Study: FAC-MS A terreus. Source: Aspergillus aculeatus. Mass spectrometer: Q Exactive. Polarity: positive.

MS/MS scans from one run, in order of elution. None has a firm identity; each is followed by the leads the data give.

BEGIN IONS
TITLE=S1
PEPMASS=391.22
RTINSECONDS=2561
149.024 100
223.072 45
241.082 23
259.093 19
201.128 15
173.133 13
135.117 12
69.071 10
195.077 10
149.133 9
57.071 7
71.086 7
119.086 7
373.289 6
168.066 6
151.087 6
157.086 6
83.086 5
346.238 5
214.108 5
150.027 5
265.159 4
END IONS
Low-mass fragments fit 173.133 C13H17+, 157.086 C8H13O3+, 119.086 C9H11+, 83.086 C6H11+, 71.086 C5H11+, 69.071 C5H9+, 57.071 C4H9+. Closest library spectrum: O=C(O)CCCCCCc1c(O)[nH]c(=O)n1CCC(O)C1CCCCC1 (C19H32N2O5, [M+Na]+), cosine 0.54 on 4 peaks; too weak to name it.

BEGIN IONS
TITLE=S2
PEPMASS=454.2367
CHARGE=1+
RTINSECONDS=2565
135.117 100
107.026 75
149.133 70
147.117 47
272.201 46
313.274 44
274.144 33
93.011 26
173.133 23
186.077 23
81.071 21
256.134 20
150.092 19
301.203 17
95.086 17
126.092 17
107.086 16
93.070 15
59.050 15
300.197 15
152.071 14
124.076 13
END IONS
Low-mass fragments fit 173.133 C13H17+, 147.117 C11H15+, 126.092 C7H12NO+, 124.076 C7H10NO+, 107.086 C8H11+, 95.086 C7H11+, 93.070 C7H9+, 81.071 C6H9+, 59.050 C3H7O+.

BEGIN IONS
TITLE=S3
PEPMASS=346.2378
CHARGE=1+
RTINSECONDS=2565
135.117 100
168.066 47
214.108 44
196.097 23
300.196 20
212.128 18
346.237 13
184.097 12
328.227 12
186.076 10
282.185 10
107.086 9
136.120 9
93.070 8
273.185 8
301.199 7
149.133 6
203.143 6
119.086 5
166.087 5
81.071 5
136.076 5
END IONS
Low-mass fragments fit 119.086 C9H11+, 107.086 C8H11+, 93.070 C7H9+, 81.071 C6H9+.

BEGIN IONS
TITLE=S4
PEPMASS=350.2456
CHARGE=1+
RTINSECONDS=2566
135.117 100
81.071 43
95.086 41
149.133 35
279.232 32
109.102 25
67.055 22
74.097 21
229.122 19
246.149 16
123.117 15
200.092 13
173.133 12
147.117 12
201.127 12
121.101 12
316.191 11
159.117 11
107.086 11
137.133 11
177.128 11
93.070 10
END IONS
Low-mass fragments fit 173.133 C13H17+, 159.117 C12H15+, 147.117 C11H15+, 137.133 C10H17+, 123.117 C9H15+, 121.101 C9H13+, 109.102 C8H13+, 107.086 C8H11+, 95.086 C7H11+, 93.070 C7H9+, 81.071 C6H9+, 74.097 C4H12N+, 67.055 C5H7+.

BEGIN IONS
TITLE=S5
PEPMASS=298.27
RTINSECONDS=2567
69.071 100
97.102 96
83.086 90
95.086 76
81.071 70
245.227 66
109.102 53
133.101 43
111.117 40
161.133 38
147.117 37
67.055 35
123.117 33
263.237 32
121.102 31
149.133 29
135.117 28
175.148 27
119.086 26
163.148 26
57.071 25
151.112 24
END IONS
Low-mass fragments fit 97.102 C7H13+, 95.086 C7H11+, 83.086 C6H11+, 81.071 C6H9+, 69.071 C5H9+, 67.055 C5H7+, 57.071 C4H9+.

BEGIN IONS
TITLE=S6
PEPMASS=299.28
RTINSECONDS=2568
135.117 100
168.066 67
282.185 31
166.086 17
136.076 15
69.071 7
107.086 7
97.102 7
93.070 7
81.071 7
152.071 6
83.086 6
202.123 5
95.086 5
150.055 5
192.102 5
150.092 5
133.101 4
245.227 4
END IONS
Low-mass fragments fit 97.102 C7H13+, 95.086 C7H11+, 93.070 C7H9+, 83.086 C6H11+, 81.071 C6H9+, 69.071 C5H9+.

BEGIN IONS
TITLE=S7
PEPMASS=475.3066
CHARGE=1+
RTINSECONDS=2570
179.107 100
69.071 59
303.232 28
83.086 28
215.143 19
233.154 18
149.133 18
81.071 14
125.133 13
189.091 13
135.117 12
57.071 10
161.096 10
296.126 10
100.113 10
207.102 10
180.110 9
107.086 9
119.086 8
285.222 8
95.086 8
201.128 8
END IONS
Low-mass fragments fit 125.133 C9H17+, 119.086 C9H11+, 107.086 C8H11+, 100.113 C6H14N+, 95.086 C7H11+, 83.086 C6H11+, 81.071 C6H9+, 69.071 C5H9+, 57.071 C4H9+.

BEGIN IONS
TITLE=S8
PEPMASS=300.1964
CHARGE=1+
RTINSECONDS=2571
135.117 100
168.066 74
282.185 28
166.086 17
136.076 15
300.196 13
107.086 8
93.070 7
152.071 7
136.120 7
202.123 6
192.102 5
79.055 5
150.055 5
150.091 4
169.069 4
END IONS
Low-mass fragments fit 107.086 C8H11+, 93.070 C7H9+.

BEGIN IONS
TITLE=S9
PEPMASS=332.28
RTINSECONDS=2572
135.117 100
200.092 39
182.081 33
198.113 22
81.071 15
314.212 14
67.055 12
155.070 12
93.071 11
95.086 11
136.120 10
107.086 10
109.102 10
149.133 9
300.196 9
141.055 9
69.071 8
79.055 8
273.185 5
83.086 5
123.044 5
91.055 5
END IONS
Low-mass fragments fit 123.044 C7H7O2+, 109.102 C8H13+, 107.086 C8H11+, 95.086 C7H11+, 93.071 C7H9+, 83.086 C6H11+, 81.071 C6H9+, 79.055 C6H7+, 69.071 C5H9+, 67.055 C5H7+.

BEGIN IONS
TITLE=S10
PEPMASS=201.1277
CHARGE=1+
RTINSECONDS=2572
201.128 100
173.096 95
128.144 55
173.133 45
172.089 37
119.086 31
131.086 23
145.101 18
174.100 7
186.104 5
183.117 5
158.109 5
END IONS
Low-mass fragments fit 173.133 C13H17+, 145.101 C11H13+, 131.086 C10H11+, 128.144 C8H18N+, 119.086 C9H11+.

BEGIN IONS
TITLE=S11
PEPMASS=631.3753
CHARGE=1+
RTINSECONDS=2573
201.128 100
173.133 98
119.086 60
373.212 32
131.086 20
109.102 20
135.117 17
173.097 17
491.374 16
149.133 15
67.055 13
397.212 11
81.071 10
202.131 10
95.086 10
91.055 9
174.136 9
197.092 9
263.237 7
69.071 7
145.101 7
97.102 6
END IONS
Low-mass fragments fit 173.133 C13H17+, 145.101 C11H13+, 131.086 C10H11+, 119.086 C9H11+, 109.102 C8H13+, 97.102 C7H13+, 95.086 C7H11+, 91.055 C7H7+, 81.071 C6H9+, 69.071 C5H9+, 67.055 C5H7+.

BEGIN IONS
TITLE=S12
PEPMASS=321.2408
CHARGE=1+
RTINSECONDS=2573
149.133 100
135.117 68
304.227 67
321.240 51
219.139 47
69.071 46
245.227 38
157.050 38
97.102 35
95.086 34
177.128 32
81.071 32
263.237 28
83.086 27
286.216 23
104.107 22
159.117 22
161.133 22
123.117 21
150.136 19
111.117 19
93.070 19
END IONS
Low-mass fragments fit 161.133 C12H17+, 159.117 C12H15+, 123.117 C9H15+, 111.117 C8H15+, 104.107 C5H14NO+, 97.102 C7H13+, 95.086 C7H11+, 93.070 C7H9+, 83.086 C6H11+, 81.071 C6H9+, 69.071 C5H9+.

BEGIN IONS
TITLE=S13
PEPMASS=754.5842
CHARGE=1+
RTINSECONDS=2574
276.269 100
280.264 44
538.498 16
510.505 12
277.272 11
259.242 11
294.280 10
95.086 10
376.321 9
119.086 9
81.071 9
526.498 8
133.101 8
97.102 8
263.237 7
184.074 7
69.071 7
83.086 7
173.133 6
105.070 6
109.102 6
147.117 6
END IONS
Low-mass fragments fit 173.133 C13H17+, 147.117 C11H15+, 133.101 C10H13+, 119.086 C9H11+, 109.102 C8H13+, 105.070 C8H9+, 97.102 C7H13+, 95.086 C7H11+, 83.086 C6H11+, 81.071 C6H9+, 69.071 C5H9+.

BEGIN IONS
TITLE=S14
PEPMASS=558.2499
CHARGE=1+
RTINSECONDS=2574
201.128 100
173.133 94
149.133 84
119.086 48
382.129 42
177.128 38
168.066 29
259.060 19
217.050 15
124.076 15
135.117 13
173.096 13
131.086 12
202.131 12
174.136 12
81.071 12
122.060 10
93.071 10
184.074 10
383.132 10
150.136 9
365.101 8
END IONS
Low-mass fragments fit 173.133 C13H17+, 131.086 C10H11+, 124.076 C7H10NO+, 122.060 C7H8NO+, 119.086 C9H11+, 93.071 C7H9+, 81.071 C6H9+.

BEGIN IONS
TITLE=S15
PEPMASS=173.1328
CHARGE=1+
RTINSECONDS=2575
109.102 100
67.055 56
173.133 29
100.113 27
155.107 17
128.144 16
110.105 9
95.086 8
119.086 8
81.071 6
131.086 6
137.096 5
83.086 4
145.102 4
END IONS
Low-mass fragments fit 131.086 C10H11+, 119.086 C9H11+, 95.086 C7H11+, 81.071 C6H9+, 67.055 C5H7+.

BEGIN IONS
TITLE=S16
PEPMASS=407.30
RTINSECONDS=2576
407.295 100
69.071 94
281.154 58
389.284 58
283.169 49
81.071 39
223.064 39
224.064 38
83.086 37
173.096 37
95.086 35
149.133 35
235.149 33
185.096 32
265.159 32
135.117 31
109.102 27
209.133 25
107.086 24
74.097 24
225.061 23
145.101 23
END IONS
Low-mass fragments fit 145.101 C11H13+, 109.102 C8H13+, 107.086 C8H11+, 95.086 C7H11+, 83.086 C6H11+, 81.071 C6H9+, 74.097 C4H12N+, 69.071 C5H9+.

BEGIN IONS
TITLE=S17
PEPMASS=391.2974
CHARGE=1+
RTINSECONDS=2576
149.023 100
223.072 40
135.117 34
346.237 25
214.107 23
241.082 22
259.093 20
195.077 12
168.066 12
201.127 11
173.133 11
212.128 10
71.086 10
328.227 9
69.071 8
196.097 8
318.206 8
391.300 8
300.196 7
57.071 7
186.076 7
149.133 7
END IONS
Low-mass fragments fit 173.133 C13H17+, 71.086 C5H11+, 69.071 C5H9+, 57.071 C4H9+.

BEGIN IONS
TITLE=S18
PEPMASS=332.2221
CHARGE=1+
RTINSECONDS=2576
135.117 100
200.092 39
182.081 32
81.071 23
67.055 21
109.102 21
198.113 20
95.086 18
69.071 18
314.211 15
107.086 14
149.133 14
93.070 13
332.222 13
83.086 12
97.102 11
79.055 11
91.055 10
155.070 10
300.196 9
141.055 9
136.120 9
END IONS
Low-mass fragments fit 109.102 C8H13+, 107.086 C8H11+, 97.102 C7H13+, 95.086 C7H11+, 93.070 C7H9+, 91.055 C7H7+, 83.086 C6H11+, 81.071 C6H9+, 79.055 C6H7+, 69.071 C5H9+, 67.055 C5H7+.

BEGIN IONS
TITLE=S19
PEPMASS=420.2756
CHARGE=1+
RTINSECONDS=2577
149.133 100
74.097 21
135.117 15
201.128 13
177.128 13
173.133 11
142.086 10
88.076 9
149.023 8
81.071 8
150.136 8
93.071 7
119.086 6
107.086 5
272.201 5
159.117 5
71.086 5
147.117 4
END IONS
Low-mass fragments fit 173.133 C13H17+, 119.086 C9H11+, 107.086 C8H11+, 93.071 C7H9+, 88.076 C4H10NO+, 81.071 C6H9+, 74.097 C4H12N+.

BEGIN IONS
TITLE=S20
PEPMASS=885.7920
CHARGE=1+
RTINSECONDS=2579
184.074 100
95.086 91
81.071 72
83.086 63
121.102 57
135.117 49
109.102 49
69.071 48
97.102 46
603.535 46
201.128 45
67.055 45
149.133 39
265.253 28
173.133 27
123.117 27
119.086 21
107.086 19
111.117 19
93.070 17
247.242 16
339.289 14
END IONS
Low-mass fragments fit 173.133 C13H17+, 123.117 C9H15+, 121.102 C9H13+, 119.086 C9H11+, 111.117 C8H15+, 109.102 C8H13+, 107.086 C8H11+, 97.102 C7H13+, 95.086 C7H11+, 93.070 C7H9+, 83.086 C6H11+, 81.071 C6H9+, 69.071 C5H9+, 67.055 C5H7+.

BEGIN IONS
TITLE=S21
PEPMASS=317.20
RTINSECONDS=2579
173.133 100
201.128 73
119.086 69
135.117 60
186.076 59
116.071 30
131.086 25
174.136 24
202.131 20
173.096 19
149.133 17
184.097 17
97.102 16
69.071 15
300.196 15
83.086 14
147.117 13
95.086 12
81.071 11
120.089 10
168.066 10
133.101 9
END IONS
Low-mass fragments fit 173.133 C13H17+, 147.117 C11H15+, 133.101 C10H13+, 131.086 C10H11+, 119.086 C9H11+, 116.071 C5H10NO2+, 97.102 C7H13+, 95.086 C7H11+, 83.086 C6H11+, 81.071 C6H9+, 69.071 C5H9+.

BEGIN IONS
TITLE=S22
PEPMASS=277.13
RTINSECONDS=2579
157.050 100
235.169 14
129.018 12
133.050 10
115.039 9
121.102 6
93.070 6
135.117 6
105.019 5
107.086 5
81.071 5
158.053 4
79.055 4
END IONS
Low-mass fragments fit 121.102 C9H13+, 115.039 C5H7O3+, 105.019 C3H5O4+, 93.070 C7H9+.
